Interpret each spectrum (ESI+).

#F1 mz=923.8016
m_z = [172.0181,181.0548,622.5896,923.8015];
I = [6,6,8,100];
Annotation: Ion formula probably C58H108NaO6+. This ion alone may not settle the call. Eluted at 21.5 min. Energy setting: 30.

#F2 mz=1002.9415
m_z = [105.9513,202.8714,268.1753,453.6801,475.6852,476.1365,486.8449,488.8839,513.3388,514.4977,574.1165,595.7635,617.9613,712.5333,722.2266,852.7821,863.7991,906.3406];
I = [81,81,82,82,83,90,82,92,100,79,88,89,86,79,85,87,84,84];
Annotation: Ion formula probably C64H124NO6+. Some main peaks are unassigned, so the spectrum may be mixed. Eluted at 21.5 min. Energy setting: 30.

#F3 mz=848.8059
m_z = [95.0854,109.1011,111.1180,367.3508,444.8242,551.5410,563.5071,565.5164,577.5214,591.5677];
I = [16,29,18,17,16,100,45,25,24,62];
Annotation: Ion formula probably C54H106NO5+. The spectrum may be mixed. Eluted at 21.5 min. Energy setting: 30.

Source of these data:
Organism: Caenorhabditis elegans
MS platform: Thermo Orbitrap ID-X Tribrid
Sample: genotype: osm-8(dr170) ptr-23(dr180) double mutant; material: whole worms (day 1 adults); time: day 1 adult; medium: NGM plates with OP50, 51 mM NaCl; method: positive mode lipidomics, C18; chromatography: Reversed phase; Thermo Accucore Vanquish C18+ UHPLC (100 x 2.1mm, 1.5um)
Project: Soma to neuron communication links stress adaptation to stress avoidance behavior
